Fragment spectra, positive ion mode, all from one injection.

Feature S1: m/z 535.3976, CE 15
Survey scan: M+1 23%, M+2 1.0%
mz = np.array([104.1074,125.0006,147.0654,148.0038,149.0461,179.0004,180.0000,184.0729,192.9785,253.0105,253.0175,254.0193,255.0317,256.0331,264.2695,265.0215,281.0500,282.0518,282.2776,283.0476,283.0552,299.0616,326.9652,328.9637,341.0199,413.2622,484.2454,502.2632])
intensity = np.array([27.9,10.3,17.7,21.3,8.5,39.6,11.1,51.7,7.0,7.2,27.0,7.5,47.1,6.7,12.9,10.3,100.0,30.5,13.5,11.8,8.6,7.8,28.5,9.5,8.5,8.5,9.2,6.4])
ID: Small ions: 149.0461 C6H5N4O+, 104.1074 C5H14NO+. Often a marker: 104.1074 (choline); isomers are possible. Retention 879 s.

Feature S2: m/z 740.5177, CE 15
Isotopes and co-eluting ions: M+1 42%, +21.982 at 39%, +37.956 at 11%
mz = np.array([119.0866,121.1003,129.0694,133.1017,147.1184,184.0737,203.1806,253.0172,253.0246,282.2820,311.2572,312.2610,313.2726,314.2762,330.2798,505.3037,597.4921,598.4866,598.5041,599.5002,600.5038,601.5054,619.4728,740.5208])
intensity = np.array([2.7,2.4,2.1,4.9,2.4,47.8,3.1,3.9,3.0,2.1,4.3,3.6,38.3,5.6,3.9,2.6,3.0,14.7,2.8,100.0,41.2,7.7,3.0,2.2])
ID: The ion is C41H75NO8P+. Retention 880 s.

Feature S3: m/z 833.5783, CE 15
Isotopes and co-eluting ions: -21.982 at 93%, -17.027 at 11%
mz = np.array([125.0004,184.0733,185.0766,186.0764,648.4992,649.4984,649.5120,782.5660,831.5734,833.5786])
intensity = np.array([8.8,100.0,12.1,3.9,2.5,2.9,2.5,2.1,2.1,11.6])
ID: Ion formula probably C47H82N2O8P+. Retention 894 s.
Peak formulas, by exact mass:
  125.0004 C2H6O4P+
  184.0733 C5H15NO4P+
  833.5786 C47H82N2O8P+ (precursor)

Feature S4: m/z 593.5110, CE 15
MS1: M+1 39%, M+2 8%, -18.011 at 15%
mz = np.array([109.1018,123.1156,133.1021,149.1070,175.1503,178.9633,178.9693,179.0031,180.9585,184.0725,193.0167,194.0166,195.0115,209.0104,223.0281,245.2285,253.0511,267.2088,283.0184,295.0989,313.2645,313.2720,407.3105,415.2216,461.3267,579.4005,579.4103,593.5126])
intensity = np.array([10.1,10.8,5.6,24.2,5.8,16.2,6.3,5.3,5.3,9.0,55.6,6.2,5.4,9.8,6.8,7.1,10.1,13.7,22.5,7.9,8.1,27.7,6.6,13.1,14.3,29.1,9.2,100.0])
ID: Small ions: 149.1070 C9H13N2+, 133.1021 C10H13+, 109.1018 C8H13+. Retention 895 s.

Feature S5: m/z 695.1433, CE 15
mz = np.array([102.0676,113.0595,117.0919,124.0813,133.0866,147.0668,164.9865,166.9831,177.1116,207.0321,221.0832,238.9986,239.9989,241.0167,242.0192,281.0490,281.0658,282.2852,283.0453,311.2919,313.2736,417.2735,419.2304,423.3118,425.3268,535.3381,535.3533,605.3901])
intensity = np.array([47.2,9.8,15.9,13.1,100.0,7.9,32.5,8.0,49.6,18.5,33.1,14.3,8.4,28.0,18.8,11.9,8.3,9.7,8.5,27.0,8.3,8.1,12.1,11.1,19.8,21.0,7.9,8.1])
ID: Small ions: 133.0866 C6H13O3+, 117.0919 C6H13O2+. Often a marker: 133.0866 (polyethylene glycol unit); isomers are possible. The spectrum may be mixed. Retention 903 s.

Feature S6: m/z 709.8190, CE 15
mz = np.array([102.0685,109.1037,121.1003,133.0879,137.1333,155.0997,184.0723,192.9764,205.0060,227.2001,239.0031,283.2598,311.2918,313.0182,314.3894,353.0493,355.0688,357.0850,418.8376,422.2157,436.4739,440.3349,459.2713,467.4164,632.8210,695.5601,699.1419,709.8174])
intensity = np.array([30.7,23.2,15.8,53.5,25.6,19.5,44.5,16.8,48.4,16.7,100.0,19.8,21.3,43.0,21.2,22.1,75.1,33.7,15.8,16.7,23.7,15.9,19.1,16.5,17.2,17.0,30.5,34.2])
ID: Small ions: 137.1333 C10H17+. The spectrum may be mixed. Retention 904 s.

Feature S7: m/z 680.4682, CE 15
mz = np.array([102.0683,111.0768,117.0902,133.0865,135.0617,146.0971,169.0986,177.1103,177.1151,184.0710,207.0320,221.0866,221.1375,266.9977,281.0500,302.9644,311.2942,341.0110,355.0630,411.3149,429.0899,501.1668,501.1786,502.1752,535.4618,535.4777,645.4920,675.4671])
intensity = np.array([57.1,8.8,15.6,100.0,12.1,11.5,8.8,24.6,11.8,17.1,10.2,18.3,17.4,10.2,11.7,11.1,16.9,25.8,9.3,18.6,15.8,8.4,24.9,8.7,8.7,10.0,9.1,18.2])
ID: Small ions: 146.0971 C10H12N+, 133.0865 C6H13O3+. Often a marker: 133.0865 (polyethylene glycol unit); isomers are possible. The spectrum may be mixed. Retention 905 s.

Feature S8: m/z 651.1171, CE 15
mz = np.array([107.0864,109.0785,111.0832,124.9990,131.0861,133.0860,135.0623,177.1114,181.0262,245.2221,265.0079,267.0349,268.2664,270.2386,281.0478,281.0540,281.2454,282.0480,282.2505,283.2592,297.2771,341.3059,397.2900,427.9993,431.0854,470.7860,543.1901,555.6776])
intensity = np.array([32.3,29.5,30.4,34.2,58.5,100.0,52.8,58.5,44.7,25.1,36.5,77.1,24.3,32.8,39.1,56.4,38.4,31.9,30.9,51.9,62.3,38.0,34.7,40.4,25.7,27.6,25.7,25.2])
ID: Small ions: 131.0861 C10H11+, 107.0864 C8H11+. The spectrum may be mixed. Retention 908 s.

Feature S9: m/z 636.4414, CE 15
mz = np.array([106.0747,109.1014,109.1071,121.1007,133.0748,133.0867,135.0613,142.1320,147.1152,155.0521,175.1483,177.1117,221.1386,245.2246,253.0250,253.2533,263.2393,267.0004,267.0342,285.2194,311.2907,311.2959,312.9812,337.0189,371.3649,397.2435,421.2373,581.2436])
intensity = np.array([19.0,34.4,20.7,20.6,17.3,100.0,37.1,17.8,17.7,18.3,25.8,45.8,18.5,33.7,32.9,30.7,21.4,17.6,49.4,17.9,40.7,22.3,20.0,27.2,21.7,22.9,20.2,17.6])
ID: Small ions: 133.0867 C6H13O3+, 109.1014 C8H13+. Often a marker: 133.0867 (polyethylene glycol unit); isomers are possible. The spectrum may be mixed. Retention 909 s.

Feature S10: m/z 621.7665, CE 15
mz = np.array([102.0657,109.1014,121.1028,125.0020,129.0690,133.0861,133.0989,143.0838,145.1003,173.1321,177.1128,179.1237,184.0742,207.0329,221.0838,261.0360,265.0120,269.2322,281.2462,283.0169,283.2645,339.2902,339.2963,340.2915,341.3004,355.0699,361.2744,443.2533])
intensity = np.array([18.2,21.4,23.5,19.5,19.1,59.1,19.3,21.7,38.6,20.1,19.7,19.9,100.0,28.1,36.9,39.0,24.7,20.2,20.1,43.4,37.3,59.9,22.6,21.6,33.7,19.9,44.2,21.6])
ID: Small ions: 173.1321 C13H17+, 109.1014 C8H13+, 102.0657 C3H8N3O+. The spectrum may be mixed. Retention 910 s.

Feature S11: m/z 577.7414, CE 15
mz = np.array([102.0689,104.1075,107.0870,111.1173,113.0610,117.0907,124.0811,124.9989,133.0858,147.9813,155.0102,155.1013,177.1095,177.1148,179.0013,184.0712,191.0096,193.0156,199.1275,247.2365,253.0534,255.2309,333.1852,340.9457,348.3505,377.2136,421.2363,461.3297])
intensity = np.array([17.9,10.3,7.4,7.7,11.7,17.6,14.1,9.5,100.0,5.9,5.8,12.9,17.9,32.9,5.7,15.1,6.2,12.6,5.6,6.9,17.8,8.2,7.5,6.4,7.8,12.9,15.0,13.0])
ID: Small ions: 111.1173 C8H15+, 104.1075 C5H14NO+. The spectrum may be mixed. Retention 911 s.

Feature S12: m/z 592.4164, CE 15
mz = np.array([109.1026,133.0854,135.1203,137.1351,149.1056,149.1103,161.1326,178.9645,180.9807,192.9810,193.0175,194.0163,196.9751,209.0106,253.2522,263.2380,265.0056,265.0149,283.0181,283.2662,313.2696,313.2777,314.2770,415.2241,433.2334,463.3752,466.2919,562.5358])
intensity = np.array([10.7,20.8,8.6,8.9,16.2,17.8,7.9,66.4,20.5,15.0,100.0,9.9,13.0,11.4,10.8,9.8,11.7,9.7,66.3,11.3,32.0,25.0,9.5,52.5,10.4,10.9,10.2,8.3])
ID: Small ions: 161.1326 C12H17+. The spectrum may be mixed. Retention 912 s.

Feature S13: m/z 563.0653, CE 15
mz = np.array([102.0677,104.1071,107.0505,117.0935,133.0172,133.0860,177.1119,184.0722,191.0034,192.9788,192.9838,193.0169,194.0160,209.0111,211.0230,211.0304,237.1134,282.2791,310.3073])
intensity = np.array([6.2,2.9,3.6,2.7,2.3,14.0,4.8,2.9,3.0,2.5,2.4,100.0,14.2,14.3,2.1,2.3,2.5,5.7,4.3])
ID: Unknown. The spectrum may be mixed. Retention 913 s.

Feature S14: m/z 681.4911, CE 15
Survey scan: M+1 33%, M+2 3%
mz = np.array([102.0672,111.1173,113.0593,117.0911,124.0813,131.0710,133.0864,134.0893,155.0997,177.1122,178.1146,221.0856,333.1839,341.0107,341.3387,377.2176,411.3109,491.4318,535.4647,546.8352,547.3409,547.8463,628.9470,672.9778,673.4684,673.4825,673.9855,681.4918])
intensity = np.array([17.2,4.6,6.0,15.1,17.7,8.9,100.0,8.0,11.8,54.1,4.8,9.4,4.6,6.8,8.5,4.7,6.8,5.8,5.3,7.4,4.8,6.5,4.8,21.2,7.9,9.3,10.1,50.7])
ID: Likely siloxane background ion. A better scan would help confirm this. Retention 921 s.

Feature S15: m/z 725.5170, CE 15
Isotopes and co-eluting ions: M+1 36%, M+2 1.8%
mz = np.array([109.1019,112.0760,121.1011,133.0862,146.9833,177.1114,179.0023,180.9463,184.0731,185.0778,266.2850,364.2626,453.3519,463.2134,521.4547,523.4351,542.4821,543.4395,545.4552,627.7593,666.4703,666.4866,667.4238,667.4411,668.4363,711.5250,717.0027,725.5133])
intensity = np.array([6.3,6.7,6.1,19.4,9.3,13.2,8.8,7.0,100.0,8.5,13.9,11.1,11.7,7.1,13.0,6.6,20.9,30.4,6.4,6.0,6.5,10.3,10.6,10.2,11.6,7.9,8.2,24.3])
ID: Small ions: 133.0862 C6H13O3+, 121.1011 C9H13+, 112.0760 C6H10NO+, 109.1019 C8H13+. Often a marker: 133.0862 (polyethylene glycol unit); isomers are possible. Retention 921 s.

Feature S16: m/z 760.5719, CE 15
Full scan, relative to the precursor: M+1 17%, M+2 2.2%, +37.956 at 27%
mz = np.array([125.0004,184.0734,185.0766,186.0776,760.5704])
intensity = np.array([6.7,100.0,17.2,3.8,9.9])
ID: Tentatively the lipid PC 34:2 (C42H80NO8P, [M+H]+). What was isolated is the M+2 isotope of that ion. Retention 930 s.

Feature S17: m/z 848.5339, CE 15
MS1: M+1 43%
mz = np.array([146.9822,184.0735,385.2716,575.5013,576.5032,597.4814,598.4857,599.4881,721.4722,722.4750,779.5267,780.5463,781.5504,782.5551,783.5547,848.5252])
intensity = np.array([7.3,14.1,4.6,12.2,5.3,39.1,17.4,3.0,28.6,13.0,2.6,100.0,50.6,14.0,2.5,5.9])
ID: The ion is C45H80NNaO10P+. This ion alone may not settle the call. Retention 935 s.

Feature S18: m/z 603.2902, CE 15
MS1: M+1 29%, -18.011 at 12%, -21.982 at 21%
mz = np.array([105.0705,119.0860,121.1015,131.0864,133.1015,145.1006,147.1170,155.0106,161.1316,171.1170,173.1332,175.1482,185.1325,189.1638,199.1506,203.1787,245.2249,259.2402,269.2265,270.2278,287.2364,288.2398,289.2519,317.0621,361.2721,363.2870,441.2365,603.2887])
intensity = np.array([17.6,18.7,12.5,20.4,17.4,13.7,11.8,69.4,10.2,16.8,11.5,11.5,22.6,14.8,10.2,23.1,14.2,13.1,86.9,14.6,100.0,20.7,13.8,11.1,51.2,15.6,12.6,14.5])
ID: Ion formula probably C29H48O11P+. Retention 936 s.
Peak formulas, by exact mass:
  105.0705 C8H9+
  119.0860 C9H11+
  121.1015 C9H13+
  131.0864 C10H11+
  133.1015 C10H13+
  145.1006 C11H13+
  147.1170 C11H15+
  155.0106 C3H8O5P+
  171.1170 C13H15+
  173.1332 C13H17+
  175.1482 C13H19+
  185.1325 C14H17+
  189.1638 C14H21+
  269.2265 C20H29+
  287.2364 C20H31O+
  289.2519 C20H33O+
  603.2887 C29H48O11P+ (precursor)

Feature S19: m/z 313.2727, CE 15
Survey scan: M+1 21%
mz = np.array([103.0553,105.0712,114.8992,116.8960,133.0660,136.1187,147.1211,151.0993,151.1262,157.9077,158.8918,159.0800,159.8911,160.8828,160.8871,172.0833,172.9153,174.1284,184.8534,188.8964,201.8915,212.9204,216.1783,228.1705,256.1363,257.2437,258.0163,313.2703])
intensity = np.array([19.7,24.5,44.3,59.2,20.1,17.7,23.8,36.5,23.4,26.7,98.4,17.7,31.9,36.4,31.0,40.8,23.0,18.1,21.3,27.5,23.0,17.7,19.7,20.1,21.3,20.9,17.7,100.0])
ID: Small ions: 103.0553 C8H7+. Retention 939 s.

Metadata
MS platform: Waters SYNAPT G2-S
